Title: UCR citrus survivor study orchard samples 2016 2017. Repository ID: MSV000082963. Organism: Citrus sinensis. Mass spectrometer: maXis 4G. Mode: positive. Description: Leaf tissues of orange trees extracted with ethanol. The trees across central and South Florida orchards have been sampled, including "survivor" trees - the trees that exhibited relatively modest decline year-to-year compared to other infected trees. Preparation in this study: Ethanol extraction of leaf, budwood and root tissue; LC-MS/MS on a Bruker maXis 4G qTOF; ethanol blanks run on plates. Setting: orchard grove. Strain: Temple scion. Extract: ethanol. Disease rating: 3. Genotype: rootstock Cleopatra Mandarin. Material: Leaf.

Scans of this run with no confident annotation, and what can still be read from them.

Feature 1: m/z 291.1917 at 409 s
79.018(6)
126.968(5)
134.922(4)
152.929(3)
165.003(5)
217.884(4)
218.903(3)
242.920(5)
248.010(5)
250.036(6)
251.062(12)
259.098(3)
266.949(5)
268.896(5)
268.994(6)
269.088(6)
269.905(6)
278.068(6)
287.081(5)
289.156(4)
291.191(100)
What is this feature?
Composition C16H28NaO3+; not identified further. Another ion of the same compound would help confirm this.

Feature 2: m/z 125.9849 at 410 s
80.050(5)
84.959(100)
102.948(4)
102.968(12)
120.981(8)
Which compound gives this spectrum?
Reads as calcium adduct ion (CaC3H4NO2+). (p = 0.89)

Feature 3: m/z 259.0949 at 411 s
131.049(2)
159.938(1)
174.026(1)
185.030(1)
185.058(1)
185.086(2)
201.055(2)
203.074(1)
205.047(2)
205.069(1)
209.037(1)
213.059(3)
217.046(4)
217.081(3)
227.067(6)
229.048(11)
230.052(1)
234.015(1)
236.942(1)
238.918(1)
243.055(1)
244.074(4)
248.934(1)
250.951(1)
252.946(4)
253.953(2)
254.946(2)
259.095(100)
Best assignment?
Ion formula probably C15H15O4+.

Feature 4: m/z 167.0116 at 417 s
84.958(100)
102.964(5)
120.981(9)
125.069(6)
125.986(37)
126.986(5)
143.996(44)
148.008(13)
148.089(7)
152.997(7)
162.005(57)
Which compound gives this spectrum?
Reads as inorganic or metal-containing ion. (p = 0.80)

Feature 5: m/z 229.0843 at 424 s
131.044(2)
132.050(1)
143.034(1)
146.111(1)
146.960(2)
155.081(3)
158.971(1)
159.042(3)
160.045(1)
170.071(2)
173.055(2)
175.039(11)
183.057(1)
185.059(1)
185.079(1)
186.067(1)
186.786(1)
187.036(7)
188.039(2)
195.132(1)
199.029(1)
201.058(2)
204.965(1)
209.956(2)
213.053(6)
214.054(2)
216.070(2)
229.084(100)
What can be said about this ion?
Ion formula probably C14H13O3+.

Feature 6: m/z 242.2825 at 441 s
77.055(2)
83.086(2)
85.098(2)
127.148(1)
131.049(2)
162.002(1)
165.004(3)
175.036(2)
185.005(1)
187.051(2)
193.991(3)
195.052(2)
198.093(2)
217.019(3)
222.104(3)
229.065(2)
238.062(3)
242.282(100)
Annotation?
Composition C16H36N+; not identified further. A better scan would help confirm this.

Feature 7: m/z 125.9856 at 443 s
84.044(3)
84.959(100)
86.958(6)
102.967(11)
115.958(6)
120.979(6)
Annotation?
Reads as calcium adduct ion (CaC3H4NO2+). (p = 0.89)

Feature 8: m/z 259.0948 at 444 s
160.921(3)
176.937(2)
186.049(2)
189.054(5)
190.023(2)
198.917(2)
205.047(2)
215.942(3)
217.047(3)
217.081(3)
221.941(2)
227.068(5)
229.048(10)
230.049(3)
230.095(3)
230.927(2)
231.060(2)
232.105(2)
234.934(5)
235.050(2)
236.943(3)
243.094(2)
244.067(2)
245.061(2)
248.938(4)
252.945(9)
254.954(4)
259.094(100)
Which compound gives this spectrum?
Composition C15H15O4+; not identified further. A better scan would help confirm this.

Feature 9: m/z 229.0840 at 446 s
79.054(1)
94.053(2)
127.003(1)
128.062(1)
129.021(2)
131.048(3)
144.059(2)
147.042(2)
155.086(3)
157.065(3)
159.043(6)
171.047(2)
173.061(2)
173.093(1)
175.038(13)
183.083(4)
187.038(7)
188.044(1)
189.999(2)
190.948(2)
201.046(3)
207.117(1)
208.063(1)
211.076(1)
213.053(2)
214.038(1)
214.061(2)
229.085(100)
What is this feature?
C14H13O3+; most likely C14H12O3 as [M+H]+. No structure assigned. A better scan would help confirm this. (p = 0.87).
Peak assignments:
- m/z 229.085 C14H13O3+ precursor
- m/z 213.053 C13H9O3+ (CH4 lost)
- m/z 211.076 C14H11O2+ (H2O lost)
- m/z 187.038 C11H7O3+ (C3H6 lost)
- m/z 175.038 C10H7O3+ (C4H6 lost)
- m/z 159.043 C10H7O2+ (C4H6O lost)
- m/z 155.086 C12H11+ (C2H2O3 lost)
- m/z 147.042 C9H7O2+ (C5H6O lost)
- m/z 131.048 C9H7O+ (C5H6O2 lost)
- m/z 79.054 C6H7+ (C8H6O3 lost)
Chance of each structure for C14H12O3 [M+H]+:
- Seselin, CC1(C)C=Cc2c(ccc3ccc(=O)oc23)O1 0.16
- Xanthyletin, CC1(C)C=Cc2cc3ccc(=O)oc3cc2O1 0.09
- not listed 0.75

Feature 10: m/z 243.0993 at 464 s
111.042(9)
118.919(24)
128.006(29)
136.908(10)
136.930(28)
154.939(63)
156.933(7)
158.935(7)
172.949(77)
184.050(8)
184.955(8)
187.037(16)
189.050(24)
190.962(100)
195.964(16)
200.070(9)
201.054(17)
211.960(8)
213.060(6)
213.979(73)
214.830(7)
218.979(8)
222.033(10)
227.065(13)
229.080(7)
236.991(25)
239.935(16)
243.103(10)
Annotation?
Ion formula probably C15H15O3+. A better scan would help confirm this. Much of the strong signal is not assigned to this ion.

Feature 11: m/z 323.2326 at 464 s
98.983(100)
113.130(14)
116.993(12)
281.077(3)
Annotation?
[M+H]+ of C16H35O4P; best candidate, uncertain: Bis(2-ethylhexyl) phosphate, CCCCC(CC)COP(=O)(O)OCC(CC)CCCC. Likely class: Organic phosphoric acids and derivatives. (p = 0.62).
Peak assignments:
- m/z 98.983 H4O4P+
Chance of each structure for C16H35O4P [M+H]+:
- Bis(2-ethylhexyl) phosphate, CCCCC(CC)COP(=O)(O)OCC(CC)CCCC 0.62
- not listed 0.38

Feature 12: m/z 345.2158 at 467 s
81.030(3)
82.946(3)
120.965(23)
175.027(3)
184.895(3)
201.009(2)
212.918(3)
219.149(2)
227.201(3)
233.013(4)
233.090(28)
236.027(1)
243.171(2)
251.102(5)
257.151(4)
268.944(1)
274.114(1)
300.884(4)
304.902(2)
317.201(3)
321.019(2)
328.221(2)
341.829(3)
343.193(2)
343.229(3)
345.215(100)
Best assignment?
[M+Na]+ of C16H35O4P; best candidate, uncertain: Bis(2-ethylhexyl) phosphate, CCCCC(CC)COP(=O)(O)OCC(CC)CCCC.

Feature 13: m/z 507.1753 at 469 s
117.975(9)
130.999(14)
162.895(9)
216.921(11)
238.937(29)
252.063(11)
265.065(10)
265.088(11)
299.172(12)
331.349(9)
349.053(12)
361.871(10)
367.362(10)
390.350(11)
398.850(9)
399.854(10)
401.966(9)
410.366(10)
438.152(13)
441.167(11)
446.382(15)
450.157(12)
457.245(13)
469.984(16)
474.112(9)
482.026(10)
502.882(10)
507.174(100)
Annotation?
Ion formula probably C30H28NaO6+. A better scan would help confirm this.

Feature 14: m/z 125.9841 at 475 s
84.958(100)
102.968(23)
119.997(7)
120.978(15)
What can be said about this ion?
Reads as calcium adduct ion (CaC3H4NO2+). (p = 0.89)

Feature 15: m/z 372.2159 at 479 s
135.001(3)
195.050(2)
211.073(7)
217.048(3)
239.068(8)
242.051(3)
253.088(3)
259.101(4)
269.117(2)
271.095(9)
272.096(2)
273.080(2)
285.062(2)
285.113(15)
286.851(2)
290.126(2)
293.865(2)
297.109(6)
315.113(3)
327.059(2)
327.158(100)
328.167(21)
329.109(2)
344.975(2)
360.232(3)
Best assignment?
Ion formula probably C22H30NO4+. (p = 0.75).
Peak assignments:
- m/z 327.158 C20H23O4+ (C2H7N lost)
- m/z 285.113 C17H17O4+ (C5H13N lost)
- m/z 271.095 C16H15O4+ (C6H15N lost)
- m/z 211.073 C14H11O2+ (C8H19NO2 lost)

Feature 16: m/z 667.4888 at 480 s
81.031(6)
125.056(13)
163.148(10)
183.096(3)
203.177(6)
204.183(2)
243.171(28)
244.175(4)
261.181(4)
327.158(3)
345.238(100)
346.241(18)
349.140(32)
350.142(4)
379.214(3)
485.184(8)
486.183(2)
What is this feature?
Ion formula probably C40H68NaO6+. (p = 0.57).
Peak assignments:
- m/z 203.177 C15H23+
- m/z 163.148 C12H19+
- m/z 125.056 C5H10NaO2+
- m/z 81.031 C3H6NaO+

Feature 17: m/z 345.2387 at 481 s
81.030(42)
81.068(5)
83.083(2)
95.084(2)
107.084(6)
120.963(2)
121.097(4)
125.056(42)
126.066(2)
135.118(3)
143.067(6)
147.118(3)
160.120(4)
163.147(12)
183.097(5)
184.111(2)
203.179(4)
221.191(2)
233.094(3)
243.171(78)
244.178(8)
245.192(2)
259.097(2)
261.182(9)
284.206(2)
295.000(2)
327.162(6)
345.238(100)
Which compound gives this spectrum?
C20H34NaO3+; most likely C20H34O3 as [M+Na]+. No structure assigned. (p = 0.83).
Peak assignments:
- m/z 345.238 C20H34NaO3+ precursor
- m/z 203.179 C15H23+ (C5H11NaO3 lost)
- m/z 183.097 C8H16NaO3+ (C12H18 lost)
- m/z 163.147 C12H19+ (C8H15NaO3 lost)
- m/z 143.067 C5H12NaO3+
- m/z 125.056 C5H10NaO2+
- m/z 107.084 C8H11+
- m/z 81.030 C3H6NaO+
Chance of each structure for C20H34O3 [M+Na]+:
- CC(C)CC(=O)OC1CC2(C)OC(C)(C)C1CC1C(C)CCC12 0.11
- CC1=CCC2(C)CCC(O)(C(C)C)C2C(OC(=O)CC(C)C)C1 0.05
- CCC(C)C(=O)OC(C)(C)C12CC3CC(C1)C(C(C)(C)O)(C3)C2 0.04
- not listed 0.80

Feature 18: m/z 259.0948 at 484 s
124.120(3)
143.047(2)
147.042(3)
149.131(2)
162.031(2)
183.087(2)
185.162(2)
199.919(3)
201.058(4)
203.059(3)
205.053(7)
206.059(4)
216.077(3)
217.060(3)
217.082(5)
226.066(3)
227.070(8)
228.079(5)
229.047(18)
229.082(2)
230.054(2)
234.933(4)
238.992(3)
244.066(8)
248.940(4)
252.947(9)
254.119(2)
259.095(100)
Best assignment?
Composition C15H15O4+; not identified further. A better scan would help confirm this.

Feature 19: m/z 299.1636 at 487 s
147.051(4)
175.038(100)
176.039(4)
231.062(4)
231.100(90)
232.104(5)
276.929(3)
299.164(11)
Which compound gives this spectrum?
Composition C19H23O3+; not identified further. A better scan would help confirm this. (p = 0.97).
Peak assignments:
- m/z 299.164 C19H23O3+ precursor
- m/z 231.100 C14H15O3+ (C5H8 lost)
- m/z 175.038 C10H7O3+ (C9H16 lost)
Chance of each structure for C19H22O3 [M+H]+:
- 8-(3',3'-dimethylallyl)-7-(3',3'-dimethylallyloxy)coumarin, CC(C)=CCOc1ccc2ccc(=O)oc2c1CC=C(C)C 0.29
- 7-(3-methylbut-2-enoxy)-6-(3-methylbut-2-enyl)chromen-2-one, CC(C)=CCOc1cc2oc(=O)ccc2cc1CC=C(C)C 0.03
- not listed 0.68
